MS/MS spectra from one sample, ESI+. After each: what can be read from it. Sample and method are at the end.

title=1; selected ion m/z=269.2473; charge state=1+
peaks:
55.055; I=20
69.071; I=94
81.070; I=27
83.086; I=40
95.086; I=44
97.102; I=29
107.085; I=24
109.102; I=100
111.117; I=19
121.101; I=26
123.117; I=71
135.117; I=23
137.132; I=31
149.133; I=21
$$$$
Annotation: Ion C17H33O2+, likely [M+H]+ of C17H32O2; structure open. (p = 0.86). Observed at 5.8 min.
Peaks:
m/z 55.055 C4H7+
m/z 69.071 C5H9+
m/z 81.070 C6H9+
m/z 83.086 C6H11+
m/z 95.086 C7H11+
m/z 97.102 C7H13+
m/z 107.085 C8H11+
m/z 109.102 C8H13+
m/z 111.117 C8H15+
m/z 121.101 C9H13+
m/z 123.117 C9H15+
m/z 135.117 C10H15+
m/z 137.132 C10H17+
Chance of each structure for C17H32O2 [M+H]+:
16% CC(O)CC1C(C)(O)CCC2C(C)(C)CCCC21C
84% other

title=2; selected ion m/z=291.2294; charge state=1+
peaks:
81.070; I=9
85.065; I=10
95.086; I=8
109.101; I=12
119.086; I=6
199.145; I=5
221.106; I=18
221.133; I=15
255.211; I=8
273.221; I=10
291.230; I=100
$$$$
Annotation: Ion formula probably C17H32NaO2+. Observed at 5.8 min.

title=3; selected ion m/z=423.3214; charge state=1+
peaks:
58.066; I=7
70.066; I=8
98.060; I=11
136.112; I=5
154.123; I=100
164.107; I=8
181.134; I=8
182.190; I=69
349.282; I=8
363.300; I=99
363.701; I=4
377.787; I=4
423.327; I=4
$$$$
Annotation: Ion formula probably C24H43N2O4+. (p = 0.79). Observed at 6.1 min.
Peaks:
m/z 58.066 C3H8N+
m/z 70.066 C4H8N+
m/z 98.060 C5H8NO+
m/z 136.112 C9H14N+
m/z 154.123 C9H16NO+
m/z 164.107 C10H14NO+
m/z 181.134 C10H17N2O+
m/z 182.190 C12H24N+
m/z 423.327 C24H43N2O4+ (precursor)

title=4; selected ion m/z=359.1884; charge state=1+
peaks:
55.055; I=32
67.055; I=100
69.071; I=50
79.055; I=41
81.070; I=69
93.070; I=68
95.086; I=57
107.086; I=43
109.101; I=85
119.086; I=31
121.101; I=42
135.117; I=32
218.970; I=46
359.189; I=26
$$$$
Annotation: Fragments with one fitting formula: 135.117 C10H15+, 121.101 C9H13+, 119.086 C9H11+, 109.101 C8H13+, 107.086 C8H11+, 95.086 C7H11+, 93.070 C7H9+, 81.070 C6H9+, 79.055 C6H7+. Observed at 5.1 min.

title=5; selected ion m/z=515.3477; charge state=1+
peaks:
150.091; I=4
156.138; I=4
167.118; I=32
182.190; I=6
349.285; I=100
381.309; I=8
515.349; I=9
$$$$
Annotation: Formula candidates: C30H47N2O5+ (64% of fragment height). Under C30H47N2O5+: main product ions: 349.285 C21H37N2O2+, 182.190 C12H24N+, 167.118 C9H15N2O+, 156.138 C9H18NO+, 150.091 C9H12NO+. Observed at 6.0 min.

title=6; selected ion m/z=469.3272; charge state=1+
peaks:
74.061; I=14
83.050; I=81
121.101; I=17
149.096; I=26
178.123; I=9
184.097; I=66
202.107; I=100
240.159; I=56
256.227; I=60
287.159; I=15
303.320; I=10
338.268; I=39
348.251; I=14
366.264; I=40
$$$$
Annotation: Ion formula probably C25H45N2O6+. (p = 0.63). Observed at 5.9 min.
Peaks:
m/z 74.061 C3H8NO+
m/z 83.050 C5H7O+
m/z 121.101 C9H13+
m/z 149.096 C10H13O+
m/z 178.123 C11H16NO+
m/z 184.097 C9H14NO3+
m/z 202.107 C9H16NO4+
m/z 240.159 C13H22NO3+
m/z 256.227 C15H30NO2+
m/z 366.264 C21H36NO4+

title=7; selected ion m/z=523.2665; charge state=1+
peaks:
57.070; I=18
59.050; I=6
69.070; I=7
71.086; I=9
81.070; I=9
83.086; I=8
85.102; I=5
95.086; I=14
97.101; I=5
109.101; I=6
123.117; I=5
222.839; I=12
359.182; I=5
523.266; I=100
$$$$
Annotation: Fragments with one fitting formula: 123.117 C9H15+, 109.101 C8H13+, 97.101 C7H13+, 95.086 C7H11+, 83.086 C6H11+, 81.070 C6H9+, 71.086 C5H11+, 69.070 C5H9+, 59.050 C3H7O+. Observed at 5.9 min.

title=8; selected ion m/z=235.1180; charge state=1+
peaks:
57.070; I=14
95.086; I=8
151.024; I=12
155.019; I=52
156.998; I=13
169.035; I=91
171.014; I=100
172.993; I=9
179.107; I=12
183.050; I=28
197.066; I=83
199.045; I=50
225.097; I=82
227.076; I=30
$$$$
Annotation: Fragments with one fitting formula: 95.086 C7H11+. Observed at 5.6 min.

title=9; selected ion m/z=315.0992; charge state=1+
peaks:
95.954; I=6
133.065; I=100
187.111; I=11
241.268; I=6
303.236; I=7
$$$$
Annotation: Formula candidates: C14H20O6P+ (48% of fragment height). Observed at 5.8 min.

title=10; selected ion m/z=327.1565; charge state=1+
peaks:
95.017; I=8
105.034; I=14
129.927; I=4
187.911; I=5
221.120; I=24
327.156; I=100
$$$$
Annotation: Ion formula probably C18H24NaO4+. A better scan would help confirm this. Observed at 5.6 min.

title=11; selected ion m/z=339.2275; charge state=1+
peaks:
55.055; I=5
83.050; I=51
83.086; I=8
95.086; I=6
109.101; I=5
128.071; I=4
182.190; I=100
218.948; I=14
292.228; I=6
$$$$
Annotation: Ion formula probably C18H31N2O4+. (p = 0.71). Observed at 6.0 min.
Peaks:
m/z 55.055 C4H7+
m/z 83.050 C5H7O+
m/z 83.086 C6H11+
m/z 95.086 C7H11+
m/z 109.101 C8H13+
m/z 128.071 C6H10NO2+
m/z 182.190 C12H24N+

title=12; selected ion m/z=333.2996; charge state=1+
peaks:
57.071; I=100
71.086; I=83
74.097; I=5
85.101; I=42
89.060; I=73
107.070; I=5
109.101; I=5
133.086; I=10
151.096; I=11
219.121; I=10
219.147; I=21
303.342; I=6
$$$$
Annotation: Tentatively 2-[2-(2-tridecoxyethoxy)ethoxy]ethanol, CCCCCCCCCCCCCOCCOCCOCCO or a related isomer (C19H40O4, [M+H]+). Class: Organooxygen compounds. (p = 0.62). Observed at 6.0 min.
Peaks:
m/z 57.071 C4H9+
m/z 71.086 C5H11+
m/z 85.101 C6H13+
m/z 107.070 C4H11O3+
m/z 109.101 C8H13+
m/z 151.096 C6H15O4+
Chance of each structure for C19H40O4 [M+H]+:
62% 2-[2-(2-tridecoxyethoxy)ethoxy]ethanol, CCCCCCCCCCCCCOCCOCCOCCO
4% 2-[2-[2-(11-methyldodecoxy)ethoxy]ethoxy]ethanol, CC(C)CCCCCCCCCCOCCOCCOCCO
34% other

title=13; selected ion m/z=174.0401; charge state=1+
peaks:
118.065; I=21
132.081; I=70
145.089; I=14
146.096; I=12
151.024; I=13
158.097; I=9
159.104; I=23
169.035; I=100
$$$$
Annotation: No confident match or formula. Observed at 5.8 min.

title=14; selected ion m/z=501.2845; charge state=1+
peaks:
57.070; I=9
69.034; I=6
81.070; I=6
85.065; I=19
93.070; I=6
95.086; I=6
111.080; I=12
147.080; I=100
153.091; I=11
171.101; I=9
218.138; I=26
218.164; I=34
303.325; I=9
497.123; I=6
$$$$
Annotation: Fragments with one fitting formula: 147.080 C10H11O+, 111.080 C7H11O+, 93.070 C7H9+, 85.065 C5H9O+, 81.070 C6H9+, 69.034 C4H5O+, 57.070 C4H9+. Observed at 5.9 min.

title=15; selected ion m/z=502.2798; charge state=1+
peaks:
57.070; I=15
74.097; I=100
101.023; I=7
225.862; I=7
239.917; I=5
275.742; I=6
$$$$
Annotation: Fragments with one fitting formula: 74.097 C4H12N+, 57.070 C4H9+. Formula candidates: C28H40NO7+ (58% of fragment height). Observed at 5.4 min.

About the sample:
Organisms in the study include: Botrytis cinerea, Bacillus subtilis
Mass spectrometer: Q Exactive HF
Method: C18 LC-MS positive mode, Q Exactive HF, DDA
Title: Botrytis-Bacillus - Interaction
